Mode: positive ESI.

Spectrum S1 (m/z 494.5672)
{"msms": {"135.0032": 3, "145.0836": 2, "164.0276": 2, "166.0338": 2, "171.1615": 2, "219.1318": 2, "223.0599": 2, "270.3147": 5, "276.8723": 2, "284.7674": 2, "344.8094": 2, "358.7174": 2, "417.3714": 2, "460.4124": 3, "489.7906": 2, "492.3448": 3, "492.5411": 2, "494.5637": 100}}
Tentative composition C34H72N+. Eluted at 748 s.

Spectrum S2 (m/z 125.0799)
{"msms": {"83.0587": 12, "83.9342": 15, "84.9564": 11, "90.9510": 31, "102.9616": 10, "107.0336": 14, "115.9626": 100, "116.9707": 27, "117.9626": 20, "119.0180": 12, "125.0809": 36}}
Likely inorganic or metal-containing ion. This scan alone may not settle the call. (p = 0.67). Eluted at 618 s.

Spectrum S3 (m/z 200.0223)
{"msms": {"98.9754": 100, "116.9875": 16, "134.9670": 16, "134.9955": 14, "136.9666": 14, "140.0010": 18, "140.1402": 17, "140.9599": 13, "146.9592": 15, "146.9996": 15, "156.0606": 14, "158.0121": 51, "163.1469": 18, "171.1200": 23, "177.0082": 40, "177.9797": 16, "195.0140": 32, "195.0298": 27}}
Likely calcium adduct ion: CaC6H10NO4+. This scan alone may not settle the call. (p = 0.95). Eluted at 324 s.

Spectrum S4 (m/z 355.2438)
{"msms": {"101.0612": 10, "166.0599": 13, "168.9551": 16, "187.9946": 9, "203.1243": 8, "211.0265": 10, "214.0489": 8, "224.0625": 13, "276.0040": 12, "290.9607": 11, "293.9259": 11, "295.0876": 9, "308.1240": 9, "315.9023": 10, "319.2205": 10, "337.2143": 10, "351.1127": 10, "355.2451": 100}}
Neutral losses: 2 H2O to 319.2205. No formula scored well. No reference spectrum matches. Eluted at 418 s.

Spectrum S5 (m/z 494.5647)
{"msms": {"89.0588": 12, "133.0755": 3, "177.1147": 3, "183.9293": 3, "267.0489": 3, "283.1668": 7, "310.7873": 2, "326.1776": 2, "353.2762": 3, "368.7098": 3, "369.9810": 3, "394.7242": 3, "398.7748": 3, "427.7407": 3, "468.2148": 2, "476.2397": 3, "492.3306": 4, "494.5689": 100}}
No formula scored well. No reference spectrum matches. Eluted at 619 s.

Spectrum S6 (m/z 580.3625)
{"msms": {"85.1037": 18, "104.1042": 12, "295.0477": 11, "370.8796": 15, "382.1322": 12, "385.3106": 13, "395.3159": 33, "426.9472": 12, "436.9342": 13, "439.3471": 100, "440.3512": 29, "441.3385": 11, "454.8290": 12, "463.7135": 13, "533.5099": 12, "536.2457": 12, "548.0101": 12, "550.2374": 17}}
The ion is C28H55NO9P+. This scan alone may not settle the call. Eluted at 583 s.

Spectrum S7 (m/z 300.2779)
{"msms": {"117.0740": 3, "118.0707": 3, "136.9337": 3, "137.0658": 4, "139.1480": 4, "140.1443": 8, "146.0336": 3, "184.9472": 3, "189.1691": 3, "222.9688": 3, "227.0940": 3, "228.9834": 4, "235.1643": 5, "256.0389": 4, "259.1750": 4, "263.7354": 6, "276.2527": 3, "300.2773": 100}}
No formula scored well. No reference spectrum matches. Eluted at 325 s.

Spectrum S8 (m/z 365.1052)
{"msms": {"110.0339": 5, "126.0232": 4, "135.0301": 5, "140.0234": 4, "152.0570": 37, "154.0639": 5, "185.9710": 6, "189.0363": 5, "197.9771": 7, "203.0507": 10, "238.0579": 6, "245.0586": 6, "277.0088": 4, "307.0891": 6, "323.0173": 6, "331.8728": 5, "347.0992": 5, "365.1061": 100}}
Neutral losses: C6H10O5 to 203.0507. No formula scored well. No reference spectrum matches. Eluted at 17 s.

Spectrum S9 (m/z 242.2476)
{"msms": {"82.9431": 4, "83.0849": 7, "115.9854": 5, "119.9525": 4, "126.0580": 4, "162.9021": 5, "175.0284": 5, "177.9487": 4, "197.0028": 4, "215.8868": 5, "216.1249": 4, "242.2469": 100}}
Tentative composition C15H32NO+. Eluted at 653 s.

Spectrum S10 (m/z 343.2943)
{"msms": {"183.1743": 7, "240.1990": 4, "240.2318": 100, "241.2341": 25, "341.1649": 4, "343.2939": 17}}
The ion is C19H39N2O3+. This scan alone may not settle the call. (p = 0.98). Eluted at 408 s.
Annotated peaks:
m/z 183.1743 C12H23O+
m/z 240.2318 C15H30NO+
m/z 343.2939 precursor

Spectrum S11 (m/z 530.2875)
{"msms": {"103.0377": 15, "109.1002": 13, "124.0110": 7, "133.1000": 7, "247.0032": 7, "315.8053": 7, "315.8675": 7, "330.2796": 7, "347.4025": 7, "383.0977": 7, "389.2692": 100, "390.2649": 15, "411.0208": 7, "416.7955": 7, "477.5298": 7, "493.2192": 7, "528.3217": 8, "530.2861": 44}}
Tentative composition C26H45NO8P+. Eluted at 507 s.
Annotated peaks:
m/z 103.0377 C4H7O3+
m/z 109.1002 C8H13+
m/z 133.1000 C10H13+
m/z 330.2796 C22H36NO+
m/z 389.2692 C24H37O4+
m/z 390.2649 C23H36NO4+
m/z 530.2861 precursor

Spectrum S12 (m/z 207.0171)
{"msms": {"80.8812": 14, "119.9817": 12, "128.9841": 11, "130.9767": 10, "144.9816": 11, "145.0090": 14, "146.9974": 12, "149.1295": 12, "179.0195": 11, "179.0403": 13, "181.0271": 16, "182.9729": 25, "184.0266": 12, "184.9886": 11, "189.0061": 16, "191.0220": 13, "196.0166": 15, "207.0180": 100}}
Tentative composition C6H8ClN2O4+. This ion alone may not settle the call. Eluted at 33 s.

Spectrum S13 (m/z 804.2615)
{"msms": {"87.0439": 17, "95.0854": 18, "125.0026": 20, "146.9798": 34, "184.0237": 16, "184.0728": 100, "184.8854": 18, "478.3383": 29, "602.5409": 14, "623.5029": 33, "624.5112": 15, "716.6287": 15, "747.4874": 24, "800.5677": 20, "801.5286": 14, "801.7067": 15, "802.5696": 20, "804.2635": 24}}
No formula scored well. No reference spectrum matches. Eluted at 783 s.

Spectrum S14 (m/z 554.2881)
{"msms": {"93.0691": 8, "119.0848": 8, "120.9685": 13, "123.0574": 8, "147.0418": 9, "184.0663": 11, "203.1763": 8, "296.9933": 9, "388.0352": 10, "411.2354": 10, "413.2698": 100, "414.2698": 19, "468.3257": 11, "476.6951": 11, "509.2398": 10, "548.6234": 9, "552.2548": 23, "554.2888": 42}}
Tentative composition C28H45NO8P+. This ion alone may not settle the call. (p = 0.64). Eluted at 506 s.
Annotated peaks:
m/z 93.0691 C7H9+
m/z 119.0848 C9H11+
m/z 120.9685 C2H2O4P+
m/z 413.2698 C26H37O4+
m/z 554.2888 precursor

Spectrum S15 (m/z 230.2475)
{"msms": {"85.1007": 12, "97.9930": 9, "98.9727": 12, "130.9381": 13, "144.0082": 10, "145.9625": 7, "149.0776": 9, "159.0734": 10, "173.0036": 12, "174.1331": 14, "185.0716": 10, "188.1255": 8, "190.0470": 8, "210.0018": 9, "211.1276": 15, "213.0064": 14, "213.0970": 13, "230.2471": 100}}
Tentative composition C14H32NO+. Eluted at 410 s.

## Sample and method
Acquired on: maXis
Preparation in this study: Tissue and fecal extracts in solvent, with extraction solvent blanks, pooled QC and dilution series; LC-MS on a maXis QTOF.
Run details: run type: pooled QC
Project: CalTech murine model autism study
